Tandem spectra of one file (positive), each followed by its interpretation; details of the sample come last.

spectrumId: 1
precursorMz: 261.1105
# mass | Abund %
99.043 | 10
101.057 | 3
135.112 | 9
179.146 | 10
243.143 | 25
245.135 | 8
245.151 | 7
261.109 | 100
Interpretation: Tentative composition C13H18NaO4+. This scan alone may not settle the call. Eluted at 3.9 min.

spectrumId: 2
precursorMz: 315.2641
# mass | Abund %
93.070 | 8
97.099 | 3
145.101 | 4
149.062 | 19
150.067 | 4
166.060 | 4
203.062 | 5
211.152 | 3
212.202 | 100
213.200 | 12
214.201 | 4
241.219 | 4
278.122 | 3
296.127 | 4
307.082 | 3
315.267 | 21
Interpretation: Tentative composition C17H35N2O3+. This scan alone may not settle the call. Eluted at 4.1 min.

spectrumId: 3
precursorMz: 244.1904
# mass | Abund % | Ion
131.086 | 8 | C10H11+ loss of C3H15NO3
143.106 | 7 | C8H15O2+ loss of C5H11NO
167.098 | 4 | 
180.177 | 13 | 
181.157 | 9 | 
187.122 | 3 | 
187.146 | 8 | 
211.140 | 8 | 
225.159 | 5 | 
226.181 | 100 | C13H24NO2+ loss of H2O
227.139 | 4 | 
227.186 | 16 | 
244.191 | 7 | precursor
Interpretation: Tentatively N-Undecanoylglycine, CCCCCCCCCCC(=O)NCC(=O)O or a related isomer (C13H25NO3, [M+H]+). This scan alone may not settle the call. Confidence 0.53. Eluted at 4.1 min.
Chance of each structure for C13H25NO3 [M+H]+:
- N-Undecanoylglycine, CCCCCCCCCCC(=O)NCC(=O)O, p=0.53
- something else, p=0.47

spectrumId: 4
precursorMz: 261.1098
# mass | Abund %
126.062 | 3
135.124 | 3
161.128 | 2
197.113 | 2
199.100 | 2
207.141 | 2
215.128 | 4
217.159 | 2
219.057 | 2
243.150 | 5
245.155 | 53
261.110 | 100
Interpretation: Tentative composition C13H18NaO4+. This scan alone may not settle the call. Eluted at 4.1 min.

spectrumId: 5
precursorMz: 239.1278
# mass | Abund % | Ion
117.091 | 20 | C6H13O2+ loss of C7H6O2
163.075 | 100 | C10H11O2+ loss of C3H8O2
176.145 | 4 | 
211.094 | 6 | 
223.111 | 7 | 
233.213 | 3 | 
239.130 | 19 | precursor
Interpretation: Ion C13H19O4+, likely [M+H]+ of C13H18O4; structure open. Confidence 0.76. Eluted at 4.1 min.

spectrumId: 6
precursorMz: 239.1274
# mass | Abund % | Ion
93.070 | 7 | C7H9+ loss of C6H10O4
105.037 | 12 | 
117.091 | 43 | C6H13O2+ loss of C7H6O2
163.075 | 100 | C10H11O2+ loss of C3H8O2
164.079 | 17 | 
205.092 | 7 | 
220.209 | 4 | 
221.148 | 3 | 
239.126 | 7 | precursor
Interpretation: Ion C13H19O4+, likely [M+H]+ of C13H18O4; structure open. Likely class: Benzene and substituted derivatives. This scan alone may not settle the call. Confidence 0.93. Eluted at 4.1 min.
Chance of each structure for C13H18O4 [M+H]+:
- 1-(2-hydroxypropoxy)propan-2-yl benzoate, CC(O)COCC(C)OC(=O)c1ccccc1, p=0.30
- 3-(3-hydroxypropoxy)propyl benzoate, O=C(OCCCOCCCO)c1ccccc1, p=0.11
- 2-(2-hydroxypropoxy)propyl benzoate, CC(O)COC(C)COC(=O)c1ccccc1, p=0.05
- 1-(1-hydroxypropan-2-yloxy)propan-2-yl benzoate, CC(CO)OCC(C)OC(=O)c1ccccc1, p=0.05
- 2-(1-hydroxypropan-2-yloxy)propyl benzoate, CC(CO)OC(C)COC(=O)c1ccccc1, p=0.03
- something else, p=0.46

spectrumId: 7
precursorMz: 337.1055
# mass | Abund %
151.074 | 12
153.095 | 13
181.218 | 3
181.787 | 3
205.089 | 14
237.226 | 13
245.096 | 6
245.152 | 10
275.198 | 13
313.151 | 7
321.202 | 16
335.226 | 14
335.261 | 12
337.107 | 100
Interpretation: Tentative composition C18H18NaO5+. Another ion of the same compound would help confirm this. Eluted at 4.1 min.

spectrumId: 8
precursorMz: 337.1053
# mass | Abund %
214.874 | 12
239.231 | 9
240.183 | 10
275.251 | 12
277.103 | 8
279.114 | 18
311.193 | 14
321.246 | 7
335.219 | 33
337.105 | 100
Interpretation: Tentative composition C18H18NaO5+. Another ion of the same compound would help confirm this. Eluted at 4.2 min.

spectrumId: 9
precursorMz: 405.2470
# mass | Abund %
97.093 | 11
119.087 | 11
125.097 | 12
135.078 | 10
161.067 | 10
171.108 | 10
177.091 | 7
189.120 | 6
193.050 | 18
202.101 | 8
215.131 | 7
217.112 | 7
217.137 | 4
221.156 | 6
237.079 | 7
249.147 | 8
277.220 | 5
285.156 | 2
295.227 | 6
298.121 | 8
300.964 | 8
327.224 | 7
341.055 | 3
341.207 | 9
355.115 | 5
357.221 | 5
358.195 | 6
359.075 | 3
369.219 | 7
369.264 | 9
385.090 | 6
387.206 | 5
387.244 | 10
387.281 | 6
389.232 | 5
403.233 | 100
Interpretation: Composition C20H37O8+; not identified further. This scan alone may not settle the call. Eluted at 4.2 min.

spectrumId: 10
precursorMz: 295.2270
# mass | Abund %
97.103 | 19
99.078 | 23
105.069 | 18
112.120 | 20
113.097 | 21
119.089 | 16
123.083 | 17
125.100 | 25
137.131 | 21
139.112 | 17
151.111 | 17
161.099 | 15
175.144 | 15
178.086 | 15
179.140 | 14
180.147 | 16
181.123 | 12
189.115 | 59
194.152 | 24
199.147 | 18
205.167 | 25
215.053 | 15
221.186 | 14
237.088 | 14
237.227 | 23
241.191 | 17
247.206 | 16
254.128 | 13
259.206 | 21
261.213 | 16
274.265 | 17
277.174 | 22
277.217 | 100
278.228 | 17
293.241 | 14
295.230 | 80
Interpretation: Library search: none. Formula: undetermined. Mass differences fit H2O to 277.217, 2 H2O to 259.206. Low-mass fragments fit 113.097 C7H13O+. Eluted at 4.2 min.

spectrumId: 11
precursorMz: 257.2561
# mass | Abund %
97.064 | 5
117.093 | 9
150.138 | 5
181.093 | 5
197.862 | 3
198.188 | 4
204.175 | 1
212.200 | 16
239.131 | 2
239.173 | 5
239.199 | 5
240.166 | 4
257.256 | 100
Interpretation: Tentative composition C15H33N2O+. This scan alone may not settle the call. Eluted at 4.2 min.

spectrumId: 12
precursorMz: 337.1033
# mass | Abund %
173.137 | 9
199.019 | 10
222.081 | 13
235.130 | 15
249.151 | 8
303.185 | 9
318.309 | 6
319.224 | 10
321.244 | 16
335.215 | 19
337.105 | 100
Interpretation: Composition C18H18NaO5+; not identified further. Another ion of the same compound would help confirm this. Eluted at 4.2 min.

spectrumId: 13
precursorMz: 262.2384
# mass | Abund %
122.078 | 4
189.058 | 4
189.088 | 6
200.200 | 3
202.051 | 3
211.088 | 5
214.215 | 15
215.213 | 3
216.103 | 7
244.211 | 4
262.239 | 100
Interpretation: Tentative composition C14H32NO3+. This scan alone may not settle the call. Eluted at 4.2 min.

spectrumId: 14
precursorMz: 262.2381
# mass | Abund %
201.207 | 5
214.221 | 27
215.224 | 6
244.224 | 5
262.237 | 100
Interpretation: Tentative composition C14H32NO3+. This scan alone may not settle the call. Eluted at 4.3 min.

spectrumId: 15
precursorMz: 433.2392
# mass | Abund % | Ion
83.085 | 6 | C6H11+
109.104 | 5 | 
125.098 | 12 | 
139.114 | 6 | 
150.071 | 4 | 
161.099 | 5 | 
171.108 | 11 | 
172.108 | 5 | 
175.111 | 7 | C12H15O+
180.974 | 4 | 
187.078 | 4 | 
189.111 | 24 | C9H17O4+
193.097 | 6 | 
227.130 | 67 | 
235.136 | 9 | 
237.125 | 3 | 
245.138 | 100 | C12H21O5+ loss of C9H16O4
246.140 | 18 | 
266.109 | 5 | 
273.114 | 3 | 
274.220 | 5 | 
293.186 | 5 | 
295.155 | 7 | 
297.149 | 3 | 
329.201 | 4 | 
344.215 | 3 | 
377.175 | 6 | 
397.226 | 16 | 
398.227 | 3 | 
399.243 | 6 | 
409.084 | 6 | 
415.234 | 37 | C21H35O8+ loss of H2O
416.237 | 28 | 
417.236 | 4 | 
419.260 | 3 | 
431.244 | 11 | 
Interpretation: Tentative composition C21H37O9+. Eluted at 4.3 min.

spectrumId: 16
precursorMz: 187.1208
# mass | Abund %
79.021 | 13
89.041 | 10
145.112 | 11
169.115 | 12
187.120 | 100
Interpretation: Tentative composition C10H16N2Na+. Another ion of the same compound would help confirm this. Eluted at 4.3 min.

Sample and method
Organism or sample type: Homo sapiens
Mass spectrometer: maXis
Preparation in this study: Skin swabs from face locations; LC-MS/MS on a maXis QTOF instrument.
Time: day 14, 88 hours after use
Material: facial skin swab
Treatment: Colgate facial cleanser
Study: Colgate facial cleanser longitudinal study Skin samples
